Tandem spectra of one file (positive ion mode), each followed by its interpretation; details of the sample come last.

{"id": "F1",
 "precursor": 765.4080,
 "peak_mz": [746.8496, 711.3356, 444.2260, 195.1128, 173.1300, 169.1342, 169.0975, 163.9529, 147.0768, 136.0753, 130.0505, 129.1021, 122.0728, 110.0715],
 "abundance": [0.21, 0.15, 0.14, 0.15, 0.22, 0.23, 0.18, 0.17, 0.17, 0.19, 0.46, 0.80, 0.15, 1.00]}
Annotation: Low-mass fragments fit 169.1342 C9H17N2O+, 147.0768 C5H11N2O3+, 130.0505 C5H8NO3+, 110.0715 C5H8N3+. Possible markers: 110.0715 (histidine immonium). No formula scored well. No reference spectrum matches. The spectrum may be mixed. It comes off at 13.8 min. Energy setting: 15.

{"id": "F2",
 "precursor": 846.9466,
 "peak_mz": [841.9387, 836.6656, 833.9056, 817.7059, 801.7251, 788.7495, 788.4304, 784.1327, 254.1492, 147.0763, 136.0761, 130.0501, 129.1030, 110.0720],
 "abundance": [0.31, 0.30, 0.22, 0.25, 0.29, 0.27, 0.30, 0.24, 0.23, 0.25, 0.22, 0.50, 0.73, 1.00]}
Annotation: Low-mass fragments fit 147.0763 C5H11N2O3+, 136.0761 C8H10NO+, 130.0501 C5H8NO3+, 129.1030 C6H13N2O+. Possible markers: 136.0761 (tyrosine immonium). No formula scored well. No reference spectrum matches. The spectrum may be mixed. It comes off at 13.8 min. Energy setting: 15.

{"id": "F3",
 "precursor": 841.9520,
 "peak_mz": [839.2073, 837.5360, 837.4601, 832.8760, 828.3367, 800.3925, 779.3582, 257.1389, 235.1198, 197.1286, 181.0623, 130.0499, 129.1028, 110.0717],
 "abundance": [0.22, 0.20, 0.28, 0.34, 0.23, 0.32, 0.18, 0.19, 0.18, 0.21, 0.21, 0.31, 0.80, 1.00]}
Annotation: Reads as multiply charged ion. This ion alone may not settle the call. (p = 0.90) The spectrum may be mixed. It comes off at 13.9 min. Energy setting: 15.

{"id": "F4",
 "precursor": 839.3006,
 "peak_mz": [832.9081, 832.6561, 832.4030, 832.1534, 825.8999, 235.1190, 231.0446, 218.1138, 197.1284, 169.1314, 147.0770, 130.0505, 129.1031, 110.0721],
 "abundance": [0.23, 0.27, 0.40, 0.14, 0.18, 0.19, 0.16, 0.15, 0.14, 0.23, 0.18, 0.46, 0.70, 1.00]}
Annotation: Low-mass fragments fit 147.0770 C5H11N2O3+, 130.0505 C5H8NO3+, 129.1031 C6H13N2O+. No formula scored well. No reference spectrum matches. The spectrum may be mixed. It comes off at 13.9 min. Energy setting: 15.

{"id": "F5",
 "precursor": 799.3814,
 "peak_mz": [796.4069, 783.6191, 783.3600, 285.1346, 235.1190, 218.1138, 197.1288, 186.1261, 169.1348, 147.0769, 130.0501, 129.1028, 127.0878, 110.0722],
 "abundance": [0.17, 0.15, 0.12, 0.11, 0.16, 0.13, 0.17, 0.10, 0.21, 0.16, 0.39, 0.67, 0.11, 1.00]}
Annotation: Low-mass fragments fit 169.1348 C9H17N2O+, 147.0769 C5H11N2O3+, 130.0501 C5H8NO3+, 129.1028 C6H13N2O+. No formula scored well. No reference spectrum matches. The spectrum may be mixed. It comes off at 13.9 min. Energy setting: 15.

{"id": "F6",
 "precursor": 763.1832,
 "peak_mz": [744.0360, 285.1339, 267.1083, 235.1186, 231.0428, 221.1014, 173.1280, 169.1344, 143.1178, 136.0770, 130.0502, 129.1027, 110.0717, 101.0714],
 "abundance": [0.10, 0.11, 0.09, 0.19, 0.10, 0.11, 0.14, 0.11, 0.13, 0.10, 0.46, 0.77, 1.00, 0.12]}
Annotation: Low-mass fragments fit 169.1344 C9H17N2O+, 130.0502 C5H8NO3+, 129.1027 C6H13N2O+, 101.0714 C4H9N2O+. No formula scored well. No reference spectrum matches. The spectrum may be mixed. It comes off at 13.9 min. Energy setting: 15.

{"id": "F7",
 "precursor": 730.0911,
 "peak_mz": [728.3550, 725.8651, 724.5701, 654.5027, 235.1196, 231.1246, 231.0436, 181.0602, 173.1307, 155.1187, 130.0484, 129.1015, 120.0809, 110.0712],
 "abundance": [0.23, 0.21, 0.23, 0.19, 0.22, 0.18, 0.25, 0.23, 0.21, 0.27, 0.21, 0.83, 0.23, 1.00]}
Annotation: Low-mass fragments fit 155.1187 C8H15N2O+, 120.0809 C8H10N+, 110.0712 C5H8N3+. Possible markers: 120.0809 (phenylalanine immonium), 110.0712 (histidine immonium). No formula scored well. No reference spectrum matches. The spectrum may be mixed. It comes off at 14.0 min. Energy setting: 15.

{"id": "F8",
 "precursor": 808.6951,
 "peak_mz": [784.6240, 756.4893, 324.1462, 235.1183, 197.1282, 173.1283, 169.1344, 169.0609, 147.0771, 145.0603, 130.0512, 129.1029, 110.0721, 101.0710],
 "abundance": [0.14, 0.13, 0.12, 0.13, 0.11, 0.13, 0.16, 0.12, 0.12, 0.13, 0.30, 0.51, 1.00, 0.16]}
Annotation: Low-mass fragments fit 169.1344 C9H17N2O+, 169.0609 C7H9N2O3+, 147.0771 C5H11N2O3+, 129.1029 C6H13N2O+, 101.0710 C4H9N2O+. No formula scored well. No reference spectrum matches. The spectrum may be mixed. It comes off at 14.0 min. Energy setting: 15.

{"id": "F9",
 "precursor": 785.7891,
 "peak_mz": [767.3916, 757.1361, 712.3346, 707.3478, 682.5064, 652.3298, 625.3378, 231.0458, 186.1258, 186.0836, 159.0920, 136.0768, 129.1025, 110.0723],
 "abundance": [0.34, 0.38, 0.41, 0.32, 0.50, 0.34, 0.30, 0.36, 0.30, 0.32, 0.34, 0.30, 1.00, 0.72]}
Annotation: Low-mass fragments fit 159.0920 C10H11N2+, 136.0768 C8H10NO+, 129.1025 C6H13N2O+. Possible markers: 159.0920 (tryptophan immonium), 136.0768 (tyrosine immonium). No formula scored well. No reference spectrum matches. The spectrum may be mixed. It comes off at 14.0 min. Energy setting: 15.

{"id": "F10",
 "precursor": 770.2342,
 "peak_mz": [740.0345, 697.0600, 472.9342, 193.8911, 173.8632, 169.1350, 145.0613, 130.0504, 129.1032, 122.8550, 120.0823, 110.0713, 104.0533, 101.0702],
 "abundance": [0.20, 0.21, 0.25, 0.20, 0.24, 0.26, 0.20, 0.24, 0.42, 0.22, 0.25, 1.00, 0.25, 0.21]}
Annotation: Low-mass fragments fit 145.0613 C5H9N2O3+, 130.0504 C5H8NO3+, 129.1032 C6H13N2O+, 110.0713 C5H8N3+. Possible markers: 110.0713 (histidine immonium). No formula scored well. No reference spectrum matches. The spectrum may be mixed. It comes off at 14.0 min. Energy setting: 15.

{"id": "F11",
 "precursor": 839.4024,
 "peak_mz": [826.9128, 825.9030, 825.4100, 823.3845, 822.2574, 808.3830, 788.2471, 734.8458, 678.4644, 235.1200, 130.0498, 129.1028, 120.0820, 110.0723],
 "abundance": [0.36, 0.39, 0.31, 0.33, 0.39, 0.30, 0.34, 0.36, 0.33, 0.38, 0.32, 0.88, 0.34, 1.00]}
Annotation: Low-mass fragments fit 130.0498 C5H8NO3+, 129.1028 C6H13N2O+. No formula scored well. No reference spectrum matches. The spectrum may be mixed. It comes off at 14.1 min. Energy setting: 15.

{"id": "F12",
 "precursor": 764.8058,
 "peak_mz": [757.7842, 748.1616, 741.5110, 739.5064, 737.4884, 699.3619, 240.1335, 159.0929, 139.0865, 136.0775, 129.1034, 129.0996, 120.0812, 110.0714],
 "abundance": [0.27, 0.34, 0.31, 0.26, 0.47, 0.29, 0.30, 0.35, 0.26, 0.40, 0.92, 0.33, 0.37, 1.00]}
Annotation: Low-mass fragments fit 120.0812 C8H10N+, 110.0714 C5H8N3+. Possible markers: 120.0812 (phenylalanine immonium), 110.0714 (histidine immonium). No formula scored well. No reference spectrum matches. The spectrum may be mixed. It comes off at 14.3 min. Energy setting: 15.

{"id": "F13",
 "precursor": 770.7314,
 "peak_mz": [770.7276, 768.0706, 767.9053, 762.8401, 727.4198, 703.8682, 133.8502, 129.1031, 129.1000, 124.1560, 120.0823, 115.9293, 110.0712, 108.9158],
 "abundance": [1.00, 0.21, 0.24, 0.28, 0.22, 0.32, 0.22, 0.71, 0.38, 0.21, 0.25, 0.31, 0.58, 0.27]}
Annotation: Reads as multiply charged ion. This ion alone may not settle the call. (p = 0.90) The spectrum may be mixed. It comes off at 14.3 min. Energy setting: 15.

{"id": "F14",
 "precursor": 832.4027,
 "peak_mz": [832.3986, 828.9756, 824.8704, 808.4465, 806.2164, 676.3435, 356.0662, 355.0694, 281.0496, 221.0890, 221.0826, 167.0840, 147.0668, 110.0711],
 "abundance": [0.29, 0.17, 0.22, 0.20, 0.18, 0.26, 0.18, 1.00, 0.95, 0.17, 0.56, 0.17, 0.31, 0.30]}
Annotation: Low-mass fragments fit 147.0668 C7H7N4+, 110.0711 C5H8N3+. Possible markers: 110.0711 (histidine immonium). No formula scored well. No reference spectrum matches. The spectrum may be mixed. It comes off at 14.3 min. Energy setting: 15.

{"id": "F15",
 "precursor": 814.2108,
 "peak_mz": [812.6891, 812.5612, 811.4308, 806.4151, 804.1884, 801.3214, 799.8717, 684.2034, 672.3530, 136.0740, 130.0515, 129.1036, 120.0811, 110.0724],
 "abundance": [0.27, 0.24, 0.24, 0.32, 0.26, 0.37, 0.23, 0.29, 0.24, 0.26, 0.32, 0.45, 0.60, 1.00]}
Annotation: Low-mass fragments fit 120.0811 C8H10N+. Possible markers: 120.0811 (phenylalanine immonium). No formula scored well. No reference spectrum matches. The spectrum may be mixed. It comes off at 14.3 min. Energy setting: 15.

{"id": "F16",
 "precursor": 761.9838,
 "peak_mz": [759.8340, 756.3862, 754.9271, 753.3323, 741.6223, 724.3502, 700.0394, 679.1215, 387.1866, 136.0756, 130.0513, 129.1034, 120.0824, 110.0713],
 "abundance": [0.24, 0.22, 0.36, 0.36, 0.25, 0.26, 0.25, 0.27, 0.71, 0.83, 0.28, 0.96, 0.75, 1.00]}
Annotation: Low-mass fragments fit 110.0713 C5H8N3+. Possible markers: 110.0713 (histidine immonium). No formula scored well. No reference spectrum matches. The spectrum may be mixed. It comes off at 14.3 min. Energy setting: 15.

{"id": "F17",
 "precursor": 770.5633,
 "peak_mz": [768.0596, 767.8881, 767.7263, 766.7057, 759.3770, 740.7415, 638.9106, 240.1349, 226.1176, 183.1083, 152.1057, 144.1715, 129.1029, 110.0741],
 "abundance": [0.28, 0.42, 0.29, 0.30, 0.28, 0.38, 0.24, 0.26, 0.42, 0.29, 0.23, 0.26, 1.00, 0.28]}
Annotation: Reads as multiply charged ion. This ion alone may not settle the call. (p = 0.90) The spectrum may be mixed. It comes off at 14.4 min. Energy setting: 15.

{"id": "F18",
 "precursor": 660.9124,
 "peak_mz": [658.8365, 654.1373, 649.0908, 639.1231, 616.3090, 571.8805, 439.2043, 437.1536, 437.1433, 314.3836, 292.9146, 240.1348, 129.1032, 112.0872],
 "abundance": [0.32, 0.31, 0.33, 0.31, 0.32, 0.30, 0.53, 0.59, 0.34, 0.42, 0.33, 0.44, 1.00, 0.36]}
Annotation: Low-mass fragments fit 129.1032 C6H13N2O+, 112.0872 C5H10N3+. No formula scored well. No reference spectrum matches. The spectrum may be mixed. It comes off at 14.4 min. Energy setting: 15.

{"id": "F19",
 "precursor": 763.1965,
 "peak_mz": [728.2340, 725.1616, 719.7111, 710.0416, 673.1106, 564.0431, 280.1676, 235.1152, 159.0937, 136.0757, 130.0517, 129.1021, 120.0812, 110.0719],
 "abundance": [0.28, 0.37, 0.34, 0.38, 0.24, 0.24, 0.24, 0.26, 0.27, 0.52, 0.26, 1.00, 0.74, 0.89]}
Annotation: Low-mass fragments fit 120.0812 C8H10N+. Possible markers: 120.0812 (phenylalanine immonium). No formula scored well. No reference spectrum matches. The spectrum may be mixed. It comes off at 14.5 min. Energy setting: 15.

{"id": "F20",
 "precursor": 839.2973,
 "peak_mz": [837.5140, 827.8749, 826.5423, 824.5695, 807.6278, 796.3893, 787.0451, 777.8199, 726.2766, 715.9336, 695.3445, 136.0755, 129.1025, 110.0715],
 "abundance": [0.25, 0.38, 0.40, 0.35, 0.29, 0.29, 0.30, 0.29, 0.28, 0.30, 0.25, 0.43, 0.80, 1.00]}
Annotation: Low-mass fragments fit 129.1025 C6H13N2O+, 110.0715 C5H8N3+. Possible markers: 110.0715 (histidine immonium). No formula scored well. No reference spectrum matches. The spectrum may be mixed. It comes off at 14.5 min. Energy setting: 15.

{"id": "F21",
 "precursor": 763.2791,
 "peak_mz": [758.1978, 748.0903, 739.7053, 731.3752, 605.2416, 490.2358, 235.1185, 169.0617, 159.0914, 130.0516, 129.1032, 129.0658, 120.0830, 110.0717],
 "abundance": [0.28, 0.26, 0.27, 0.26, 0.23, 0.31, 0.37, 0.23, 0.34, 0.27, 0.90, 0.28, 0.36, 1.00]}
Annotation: Low-mass fragments fit 159.0914 C10H11N2+, 129.1032 C6H13N2O+, 129.0658 C5H9N2O2+, 110.0717 C5H8N3+. Possible markers: 159.0914 (tryptophan immonium), 110.0717 (histidine immonium). No formula scored well. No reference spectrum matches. The spectrum may be mixed. It comes off at 14.5 min. Energy setting: 15.

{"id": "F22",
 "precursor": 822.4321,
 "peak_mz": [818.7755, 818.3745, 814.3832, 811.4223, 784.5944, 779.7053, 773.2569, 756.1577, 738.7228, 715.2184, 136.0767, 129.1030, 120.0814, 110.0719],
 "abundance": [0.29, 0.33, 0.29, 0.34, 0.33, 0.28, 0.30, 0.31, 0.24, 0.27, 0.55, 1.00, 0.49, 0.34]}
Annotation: Low-mass fragments fit 136.0767 C8H10NO+, 129.1030 C6H13N2O+, 120.0814 C8H10N+. Possible markers: 136.0767 (tyrosine immonium), 120.0814 (phenylalanine immonium). No formula scored well. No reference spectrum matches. The spectrum may be mixed. It comes off at 14.6 min. Energy setting: 15.

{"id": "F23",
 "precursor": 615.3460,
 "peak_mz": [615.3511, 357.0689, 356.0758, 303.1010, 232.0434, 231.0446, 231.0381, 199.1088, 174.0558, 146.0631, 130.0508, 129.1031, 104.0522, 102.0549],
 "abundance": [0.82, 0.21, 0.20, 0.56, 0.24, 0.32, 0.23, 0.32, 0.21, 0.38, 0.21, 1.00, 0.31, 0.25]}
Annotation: Reads as multiply charged ion. This ion alone may not settle the call. (p = 0.90) The spectrum may be mixed. It comes off at 14.7 min. Energy setting: 15.

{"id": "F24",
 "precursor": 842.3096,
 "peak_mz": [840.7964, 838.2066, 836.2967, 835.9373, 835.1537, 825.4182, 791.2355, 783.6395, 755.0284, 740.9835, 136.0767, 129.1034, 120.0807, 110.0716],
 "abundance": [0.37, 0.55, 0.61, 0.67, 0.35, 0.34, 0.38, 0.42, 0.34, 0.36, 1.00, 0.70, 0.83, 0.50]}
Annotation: Low-mass fragments fit 136.0767 C8H10NO+, 120.0807 C8H10N+, 110.0716 C5H8N3+. Possible markers: 136.0767 (tyrosine immonium), 120.0807 (phenylalanine immonium), 110.0716 (histidine immonium). No formula scored well. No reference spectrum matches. The spectrum may be mixed. It comes off at 14.8 min. Energy setting: 15.

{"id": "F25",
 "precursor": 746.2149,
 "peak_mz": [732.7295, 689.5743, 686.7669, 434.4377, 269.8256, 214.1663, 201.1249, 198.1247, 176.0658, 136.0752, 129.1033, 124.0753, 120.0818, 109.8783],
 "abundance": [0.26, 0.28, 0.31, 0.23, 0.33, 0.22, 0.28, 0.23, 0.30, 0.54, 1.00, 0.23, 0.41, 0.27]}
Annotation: Reads as multiply charged ion. This ion alone may not settle the call. (p = 0.90) The spectrum may be mixed. It comes off at 14.8 min. Energy setting: 15.

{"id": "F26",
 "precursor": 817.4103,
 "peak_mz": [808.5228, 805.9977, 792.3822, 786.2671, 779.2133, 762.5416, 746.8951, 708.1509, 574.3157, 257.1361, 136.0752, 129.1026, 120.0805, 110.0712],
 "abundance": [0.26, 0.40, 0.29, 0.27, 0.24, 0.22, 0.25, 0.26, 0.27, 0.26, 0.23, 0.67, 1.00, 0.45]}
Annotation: Low-mass fragments fit 129.1026 C6H13N2O+, 120.0805 C8H10N+, 110.0712 C5H8N3+. Possible markers: 120.0805 (phenylalanine immonium), 110.0712 (histidine immonium). No formula scored well. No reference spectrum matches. The spectrum may be mixed. It comes off at 14.9 min. Energy setting: 15.

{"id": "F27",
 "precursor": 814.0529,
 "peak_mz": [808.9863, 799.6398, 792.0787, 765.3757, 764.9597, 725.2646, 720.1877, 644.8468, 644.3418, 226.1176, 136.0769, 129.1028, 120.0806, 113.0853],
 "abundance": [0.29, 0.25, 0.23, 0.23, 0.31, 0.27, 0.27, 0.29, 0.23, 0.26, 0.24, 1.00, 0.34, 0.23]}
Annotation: Low-mass fragments fit 129.1028 C6H13N2O+, 120.0806 C8H10N+. Possible markers: 120.0806 (phenylalanine immonium). No formula scored well. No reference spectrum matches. The spectrum may be mixed. It comes off at 14.9 min. Energy setting: 15.

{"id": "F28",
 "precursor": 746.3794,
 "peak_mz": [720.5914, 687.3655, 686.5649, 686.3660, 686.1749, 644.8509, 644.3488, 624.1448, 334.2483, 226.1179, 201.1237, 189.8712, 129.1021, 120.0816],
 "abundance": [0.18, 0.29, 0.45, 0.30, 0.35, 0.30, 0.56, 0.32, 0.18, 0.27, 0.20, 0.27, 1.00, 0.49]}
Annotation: Low-mass fragments fit 120.0816 C8H10N+. Possible markers: 120.0816 (phenylalanine immonium). No formula scored well. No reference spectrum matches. The spectrum may be mixed. It comes off at 14.9 min. Energy setting: 15.

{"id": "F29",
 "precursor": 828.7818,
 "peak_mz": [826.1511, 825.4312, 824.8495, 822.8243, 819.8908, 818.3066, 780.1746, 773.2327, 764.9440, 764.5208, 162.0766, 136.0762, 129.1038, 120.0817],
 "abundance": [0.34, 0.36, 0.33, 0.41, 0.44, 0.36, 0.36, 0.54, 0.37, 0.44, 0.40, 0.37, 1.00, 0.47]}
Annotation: Low-mass fragments fit 136.0762 C8H10NO+, 120.0817 C8H10N+. Possible markers: 136.0762 (tyrosine immonium), 120.0817 (phenylalanine immonium). No formula scored well. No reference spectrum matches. The spectrum may be mixed. It comes off at 14.9 min. Energy setting: 15.

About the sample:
Instrument: Waters SYNAPT G2-S
